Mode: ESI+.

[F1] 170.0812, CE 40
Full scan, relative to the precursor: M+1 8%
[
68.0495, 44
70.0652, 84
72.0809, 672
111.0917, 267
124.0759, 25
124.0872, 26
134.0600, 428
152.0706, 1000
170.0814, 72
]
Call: [M+H]+ of C8H11NO3; probably pyridoxine, Cc1ncc(CO)c(CO)c1O or a near isomer. Class: Pyridines and derivatives. RT 12.6 min.
Possible structures for C8H11NO3 [M+H]+ (probability): pyridoxine, Cc1ncc(CO)c(CO)c1O (0.48) | other (0.52)
Peak formulas, by exact mass: 68.0495 C4H6N+ | 70.0652 C4H8N+ | 72.0809 C4H10N+ (C4H2O3 lost) | 134.0600 C8H8NO+ (2 H2O lost) | 152.0706 C8H10NO2+ (H2O lost) | 170.0814 C8H12NO3+ (precursor)

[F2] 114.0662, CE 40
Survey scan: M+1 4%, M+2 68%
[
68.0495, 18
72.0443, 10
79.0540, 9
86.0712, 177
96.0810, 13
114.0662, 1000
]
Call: C4H8N3O+; most likely C4H7N3O as [M+H]+. No structure assigned. RT 12.2 min.
Possible structures for C4H7N3O [M+H]+ (probability): Creatinine, Cn1cc(O)nc1N (0.28) | other (0.72)
Peak formulas, by exact mass: 72.0443 C3H6NO+ (CH2N2 lost) | 86.0712 C3H8N3+ (CO lost) | 114.0662 C4H8N3O+ (precursor)

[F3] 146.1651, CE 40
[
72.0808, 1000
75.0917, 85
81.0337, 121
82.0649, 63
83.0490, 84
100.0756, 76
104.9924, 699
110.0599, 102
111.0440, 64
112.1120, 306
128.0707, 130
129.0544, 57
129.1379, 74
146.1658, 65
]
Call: Ion formula C7H20N3+; adduct and structure open. This scan alone may not settle the call. Much of the strong signal is not assigned to this ion. The spectrum may be mixed. RT 12.3 min.

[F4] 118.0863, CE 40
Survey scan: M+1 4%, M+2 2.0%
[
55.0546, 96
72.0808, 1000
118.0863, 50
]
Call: Ion formula C5H12NO2+; adduct and structure open. RT 12.6 min.
Peak formulas, by exact mass: 55.0546 C4H7+ (CH5NO2 lost) | 72.0808 C4H10N+ (CH2O2 lost) | 118.0863 C5H12NO2+ (precursor)

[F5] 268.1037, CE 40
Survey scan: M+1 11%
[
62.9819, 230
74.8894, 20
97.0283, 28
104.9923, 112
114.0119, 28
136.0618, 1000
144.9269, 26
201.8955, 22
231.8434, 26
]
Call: Ion formula C10H14N5O4+; adduct and structure open. This scan alone may not settle the call. RT 12.3 min.
Possible structures for C10H13N5O4 [M+H]+ (probability): Adenosine, Nc1ncnc2c1ncn2C1OC(CO)C(O)C1O (0.25) | 2-(hydroxymethyl)-5-(2-imino-1H-purin-9-yl)oxolane-3,4-diol, N=c1nc2c(c[nH]1)ncn2C1OC(CO)C(O)C1O (0.05) | other (0.70)
Peak formulas, by exact mass: 136.0618 C5H6N5+

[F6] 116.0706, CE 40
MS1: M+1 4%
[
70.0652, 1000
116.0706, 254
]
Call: Tentatively Proline, O=C(O)C1CCCN1 (C5H9NO2, [M+H]+). RT 11.9 min.
Possible structures for C5H9NO2 [M+H]+ (probability): Proline, O=C(O)C1CCCN1 (0.52) | other (0.48)
Peak formulas, by exact mass: 70.0652 C4H8N+ (CH2O2 lost) | 116.0706 C5H10NO2+ (precursor)

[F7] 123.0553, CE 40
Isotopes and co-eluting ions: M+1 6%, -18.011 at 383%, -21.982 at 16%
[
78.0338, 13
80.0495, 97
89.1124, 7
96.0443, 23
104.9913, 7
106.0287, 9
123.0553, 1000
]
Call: [M+H]+ of C6H6N2O; probably Nicotinamide, NC(=O)c1cccnc1 or a near isomer. RT 12.3 min.
Possible structures for C6H6N2O [M+H]+ (probability): Nicotinamide, NC(=O)c1cccnc1 (0.46) | other (0.54)
Peak formulas, by exact mass: 78.0338 C5H4N+ (CH3NO lost) | 80.0495 C5H6N+ (HNCO lost) | 96.0443 C5H6NO+ (HCN lost) | 106.0287 C6H4NO+ (NH3 lost) | 123.0553 C6H7N2O+ (precursor)

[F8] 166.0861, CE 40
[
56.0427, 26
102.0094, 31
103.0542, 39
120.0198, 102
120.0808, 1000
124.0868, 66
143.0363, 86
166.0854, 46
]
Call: Tentatively Phenylalanine, NC(Cc1ccccc1)C(=O)O (C9H11NO2, [M+H]+). The spectrum may be mixed. RT 12.3 min.
Possible structures for C9H11NO2 [M+H]+ (probability): Phenylalanine, NC(Cc1ccccc1)C(=O)O (0.59) | other (0.41)
Peak formulas, by exact mass: 120.0198 C7H4O2+• | 120.0808 C8H10N+ (CH2O2 lost) | 166.0854 C9H12NO2+ (precursor)

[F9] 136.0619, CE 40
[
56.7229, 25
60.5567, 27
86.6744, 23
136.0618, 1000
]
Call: Tentative composition C5H6N5+. This scan alone may not settle the call. RT 12.1 min.

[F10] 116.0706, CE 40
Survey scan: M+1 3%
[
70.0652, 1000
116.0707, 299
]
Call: Tentatively Proline, O=C(O)C1CCCN1 (C5H9NO2, [M+H]+). RT 12.1 min.
Possible structures for C5H9NO2 [M+H]+ (probability): Proline, O=C(O)C1CCCN1 (0.52) | other (0.48)
Peak formulas, by exact mass: 70.0652 C4H8N+ (CH2O2 lost) | 116.0707 C5H10NO2+ (precursor)

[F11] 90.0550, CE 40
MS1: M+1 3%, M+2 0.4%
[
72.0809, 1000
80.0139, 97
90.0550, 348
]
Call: Tentative composition C3H8NO2+. May be an in-source fragment. Much of the strong signal is not assigned to this ion. RT 12.4 min.

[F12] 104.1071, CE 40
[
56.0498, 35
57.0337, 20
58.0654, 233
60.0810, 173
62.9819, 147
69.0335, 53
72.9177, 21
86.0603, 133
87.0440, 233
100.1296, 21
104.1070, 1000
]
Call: Ion formula C5H14NO+; adduct and structure open. The spectrum may be mixed. RT 12.3 min.

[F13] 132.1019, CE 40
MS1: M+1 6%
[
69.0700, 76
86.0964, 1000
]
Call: Tentatively Isoleucine, CCC(C)C(N)C(=O)O or a related isomer (C6H13NO2, [M+H]+). RT 11.9 min.
Possible structures for C6H13NO2 [M+H]+ (probability): Isoleucine, CCC(C)C(N)C(=O)O (0.26) | Leucine, CC(C)CC(N)C(=O)O (0.09) | Norleucine, CCCCC(N)C(=O)O (0.03) | other (0.62)
Peak formulas, by exact mass: 69.0700 C5H9+ (CH5NO2 lost) | 86.0964 C5H12N+ (CH2O2 lost)

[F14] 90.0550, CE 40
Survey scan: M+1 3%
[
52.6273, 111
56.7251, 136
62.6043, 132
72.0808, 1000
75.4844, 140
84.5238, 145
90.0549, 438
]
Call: Ion formula C3H8NO2+; adduct and structure open. This scan alone may not settle the call. Much of the strong signal is not assigned to this ion. RT 12.2 min.

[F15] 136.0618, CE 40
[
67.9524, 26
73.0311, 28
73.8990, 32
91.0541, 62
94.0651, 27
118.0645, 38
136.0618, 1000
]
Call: Tentative composition C5H6N5+. May be an in-source fragment. RT 11.9 min.

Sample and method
Organism: Mus musculus
Instrument: Thermo Q Exactive Plus Orbitrap
Study design: Bone marrow-derived macrophages from wild-type and ApoE-knockout mice were profiled by HILIC LC-MS metabolomics to test how ApoE affects mitochondrial and central carbon metabolism. Wild-type cells were also stimulated with IL-4.
This injection: treatment: untreated; genotype: ApoE knockout; material: bone marrow-derived macrophages; chromatography: HILIC; XBridge Amide (100 x 4.6mm, 3.5um)
Study: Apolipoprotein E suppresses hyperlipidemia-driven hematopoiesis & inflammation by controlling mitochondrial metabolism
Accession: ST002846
